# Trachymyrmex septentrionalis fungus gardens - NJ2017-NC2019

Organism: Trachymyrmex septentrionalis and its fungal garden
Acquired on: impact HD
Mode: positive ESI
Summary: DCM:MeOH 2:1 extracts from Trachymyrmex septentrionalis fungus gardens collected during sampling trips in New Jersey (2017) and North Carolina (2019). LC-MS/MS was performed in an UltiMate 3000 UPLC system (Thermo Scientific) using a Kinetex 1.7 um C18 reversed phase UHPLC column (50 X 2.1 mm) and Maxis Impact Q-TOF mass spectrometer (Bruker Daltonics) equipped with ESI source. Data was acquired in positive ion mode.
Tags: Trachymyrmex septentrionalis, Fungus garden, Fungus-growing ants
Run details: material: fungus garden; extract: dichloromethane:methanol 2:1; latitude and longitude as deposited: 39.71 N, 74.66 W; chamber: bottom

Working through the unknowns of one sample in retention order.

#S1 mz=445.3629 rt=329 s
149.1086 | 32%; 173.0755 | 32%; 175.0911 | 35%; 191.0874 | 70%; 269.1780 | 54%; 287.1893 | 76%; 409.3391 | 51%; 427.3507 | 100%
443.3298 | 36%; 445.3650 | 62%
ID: Neutral losses: H2O to 427.3507. No formula scored well. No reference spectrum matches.

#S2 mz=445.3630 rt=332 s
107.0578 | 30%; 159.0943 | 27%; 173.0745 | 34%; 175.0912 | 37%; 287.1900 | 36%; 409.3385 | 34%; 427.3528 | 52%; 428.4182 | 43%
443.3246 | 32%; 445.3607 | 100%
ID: No formula scored well. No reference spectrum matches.

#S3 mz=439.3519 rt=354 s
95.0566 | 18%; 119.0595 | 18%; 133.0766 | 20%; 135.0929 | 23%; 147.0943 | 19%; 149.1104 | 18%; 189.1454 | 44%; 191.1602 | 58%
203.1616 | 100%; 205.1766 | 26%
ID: No formula scored well. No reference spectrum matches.

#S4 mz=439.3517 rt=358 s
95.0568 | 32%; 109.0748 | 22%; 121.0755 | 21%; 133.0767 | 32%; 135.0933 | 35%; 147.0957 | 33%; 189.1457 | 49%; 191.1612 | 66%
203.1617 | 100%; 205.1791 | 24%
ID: No formula scored well. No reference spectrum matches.

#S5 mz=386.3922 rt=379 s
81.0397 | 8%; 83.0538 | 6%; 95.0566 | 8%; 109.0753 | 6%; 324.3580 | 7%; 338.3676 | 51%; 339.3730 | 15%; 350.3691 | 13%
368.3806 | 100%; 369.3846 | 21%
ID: Neutral losses: H2O to 368.3806, 2 H2O to 350.3691. No formula scored well. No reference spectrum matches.

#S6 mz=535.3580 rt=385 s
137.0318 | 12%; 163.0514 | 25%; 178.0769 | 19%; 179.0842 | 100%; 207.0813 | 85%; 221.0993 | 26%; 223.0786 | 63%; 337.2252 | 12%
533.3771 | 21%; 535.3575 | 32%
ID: No formula scored well. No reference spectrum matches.

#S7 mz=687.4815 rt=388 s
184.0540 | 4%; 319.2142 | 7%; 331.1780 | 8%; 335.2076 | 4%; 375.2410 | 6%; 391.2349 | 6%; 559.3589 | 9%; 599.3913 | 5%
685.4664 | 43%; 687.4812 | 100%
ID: No formula scored well. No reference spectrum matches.

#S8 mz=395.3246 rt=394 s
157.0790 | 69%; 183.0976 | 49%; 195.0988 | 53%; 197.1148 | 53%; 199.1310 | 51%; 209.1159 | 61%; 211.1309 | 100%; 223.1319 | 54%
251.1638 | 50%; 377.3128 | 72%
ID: Neutral losses: H2O to 377.3128. No formula scored well. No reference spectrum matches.

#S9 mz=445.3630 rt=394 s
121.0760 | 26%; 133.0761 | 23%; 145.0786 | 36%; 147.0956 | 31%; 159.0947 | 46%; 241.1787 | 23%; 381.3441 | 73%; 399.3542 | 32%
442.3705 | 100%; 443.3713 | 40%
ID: Small ions: 133.0761 C8H9N2+, 121.0760 C7H9N2+. No formula scored well. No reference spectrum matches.

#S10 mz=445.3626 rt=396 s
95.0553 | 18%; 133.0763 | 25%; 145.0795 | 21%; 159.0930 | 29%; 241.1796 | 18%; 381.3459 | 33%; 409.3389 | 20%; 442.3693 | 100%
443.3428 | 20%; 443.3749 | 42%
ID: Neutral losses: CH2O2 + H2O to 381.3459. Small ions: 133.0763 C8H9N2+. No formula scored well. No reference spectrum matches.

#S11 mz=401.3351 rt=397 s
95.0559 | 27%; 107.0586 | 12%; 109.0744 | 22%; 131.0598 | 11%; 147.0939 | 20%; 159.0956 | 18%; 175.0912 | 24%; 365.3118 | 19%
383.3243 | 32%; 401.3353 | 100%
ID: Neutral losses: H2O to 383.3243. No formula scored well. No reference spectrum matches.

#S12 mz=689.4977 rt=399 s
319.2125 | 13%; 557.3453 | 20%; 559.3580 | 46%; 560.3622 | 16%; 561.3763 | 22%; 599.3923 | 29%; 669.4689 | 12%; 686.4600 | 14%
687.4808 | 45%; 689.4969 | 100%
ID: No formula scored well. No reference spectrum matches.

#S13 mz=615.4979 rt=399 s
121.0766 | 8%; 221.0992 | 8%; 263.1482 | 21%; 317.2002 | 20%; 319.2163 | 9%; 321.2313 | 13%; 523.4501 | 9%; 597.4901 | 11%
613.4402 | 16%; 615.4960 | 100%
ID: No formula scored well. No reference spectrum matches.

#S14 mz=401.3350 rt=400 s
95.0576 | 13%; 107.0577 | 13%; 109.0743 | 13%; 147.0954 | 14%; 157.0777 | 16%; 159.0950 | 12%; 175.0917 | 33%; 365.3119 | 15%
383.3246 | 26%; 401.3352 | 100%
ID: Neutral losses: H2O to 383.3246. No formula scored well. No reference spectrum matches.

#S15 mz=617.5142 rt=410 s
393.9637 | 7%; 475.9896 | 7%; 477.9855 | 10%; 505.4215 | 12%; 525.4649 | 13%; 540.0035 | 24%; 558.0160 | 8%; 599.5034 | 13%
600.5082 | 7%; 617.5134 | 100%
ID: Neutral losses: H2O to 599.5034. No formula scored well. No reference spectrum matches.

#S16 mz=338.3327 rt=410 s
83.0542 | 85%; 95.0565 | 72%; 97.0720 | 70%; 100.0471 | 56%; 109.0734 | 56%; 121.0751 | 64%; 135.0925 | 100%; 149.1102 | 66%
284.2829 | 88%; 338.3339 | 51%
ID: No formula scored well. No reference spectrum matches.

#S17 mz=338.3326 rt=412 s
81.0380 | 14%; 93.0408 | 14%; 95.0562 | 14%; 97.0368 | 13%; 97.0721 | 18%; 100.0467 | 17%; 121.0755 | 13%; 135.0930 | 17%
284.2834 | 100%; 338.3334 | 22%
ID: No formula scored well. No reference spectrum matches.

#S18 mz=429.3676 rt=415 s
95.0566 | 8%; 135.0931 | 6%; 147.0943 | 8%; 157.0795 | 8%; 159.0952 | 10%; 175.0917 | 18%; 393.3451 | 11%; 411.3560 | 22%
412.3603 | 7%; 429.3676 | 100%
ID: Neutral losses: H2O to 411.3560, 2 H2O to 393.3451. No formula scored well. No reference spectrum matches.

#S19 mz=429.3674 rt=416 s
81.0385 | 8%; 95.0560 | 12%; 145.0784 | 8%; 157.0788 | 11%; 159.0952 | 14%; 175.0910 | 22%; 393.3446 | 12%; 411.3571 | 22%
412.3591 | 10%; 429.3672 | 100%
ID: Neutral losses: H2O to 411.3571, 2 H2O to 393.3446. No formula scored well. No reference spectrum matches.

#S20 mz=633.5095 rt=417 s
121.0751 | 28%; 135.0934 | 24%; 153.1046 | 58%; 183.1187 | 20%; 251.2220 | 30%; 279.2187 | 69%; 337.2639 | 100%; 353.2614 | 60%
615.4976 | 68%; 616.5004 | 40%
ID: Neutral losses: H2O to 615.4976. No formula scored well. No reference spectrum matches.

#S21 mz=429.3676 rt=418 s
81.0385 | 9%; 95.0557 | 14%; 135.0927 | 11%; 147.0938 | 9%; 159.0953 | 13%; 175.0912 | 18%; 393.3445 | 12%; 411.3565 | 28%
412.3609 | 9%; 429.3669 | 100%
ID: Neutral losses: H2O to 411.3565, 2 H2O to 393.3445. No formula scored well. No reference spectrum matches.

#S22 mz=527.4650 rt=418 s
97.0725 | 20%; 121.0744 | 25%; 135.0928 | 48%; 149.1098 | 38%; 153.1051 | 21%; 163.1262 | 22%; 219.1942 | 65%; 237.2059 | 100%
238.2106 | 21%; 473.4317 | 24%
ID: Neutral losses: 3 H2O to 473.4317. No formula scored well. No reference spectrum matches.

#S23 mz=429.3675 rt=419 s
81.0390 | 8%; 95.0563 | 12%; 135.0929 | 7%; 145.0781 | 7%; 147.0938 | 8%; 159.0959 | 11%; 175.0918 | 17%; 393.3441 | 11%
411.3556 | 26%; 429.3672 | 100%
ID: Neutral losses: H2O to 411.3556. No formula scored well. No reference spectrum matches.

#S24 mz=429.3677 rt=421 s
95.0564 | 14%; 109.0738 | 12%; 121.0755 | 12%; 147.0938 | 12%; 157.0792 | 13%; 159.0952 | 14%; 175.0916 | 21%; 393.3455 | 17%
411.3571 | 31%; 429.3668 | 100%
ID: Neutral losses: H2O to 411.3571, 2 H2O to 393.3455. Small ions: 121.0755 C7H9N2+. No formula scored well. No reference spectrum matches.

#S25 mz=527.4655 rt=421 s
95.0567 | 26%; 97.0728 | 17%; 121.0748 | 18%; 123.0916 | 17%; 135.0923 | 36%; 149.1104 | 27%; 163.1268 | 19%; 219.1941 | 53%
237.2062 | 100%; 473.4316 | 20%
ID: Neutral losses: 3 H2O to 473.4316. Small ions: 123.0916 C7H11N2+. No formula scored well. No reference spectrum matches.

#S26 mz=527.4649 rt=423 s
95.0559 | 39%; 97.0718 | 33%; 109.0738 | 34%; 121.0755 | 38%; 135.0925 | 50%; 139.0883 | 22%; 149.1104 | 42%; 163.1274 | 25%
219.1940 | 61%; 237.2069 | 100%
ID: No formula scored well. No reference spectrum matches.

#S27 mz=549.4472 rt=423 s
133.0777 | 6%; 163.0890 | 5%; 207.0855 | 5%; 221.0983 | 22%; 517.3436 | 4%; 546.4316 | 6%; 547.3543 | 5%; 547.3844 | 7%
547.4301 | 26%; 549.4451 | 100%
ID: No formula scored well. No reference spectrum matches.

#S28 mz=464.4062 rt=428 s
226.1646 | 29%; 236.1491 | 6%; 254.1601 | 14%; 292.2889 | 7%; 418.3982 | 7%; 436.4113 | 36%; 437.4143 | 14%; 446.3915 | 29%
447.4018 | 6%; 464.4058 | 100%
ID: Neutral losses: CO to 436.4113. No formula scored well. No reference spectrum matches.

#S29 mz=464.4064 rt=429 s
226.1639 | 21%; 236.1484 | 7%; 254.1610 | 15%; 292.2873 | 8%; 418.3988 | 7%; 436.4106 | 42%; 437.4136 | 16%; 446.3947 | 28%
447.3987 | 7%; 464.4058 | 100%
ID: Neutral losses: H2O to 446.3947, CO to 436.4106, CH2O2 to 418.3988. No formula scored well. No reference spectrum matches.

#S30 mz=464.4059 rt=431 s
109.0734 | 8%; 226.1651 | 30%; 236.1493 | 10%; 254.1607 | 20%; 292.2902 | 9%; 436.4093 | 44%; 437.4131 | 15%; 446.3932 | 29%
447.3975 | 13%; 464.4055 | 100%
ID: Neutral losses: CO to 436.4093. No formula scored well. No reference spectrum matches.
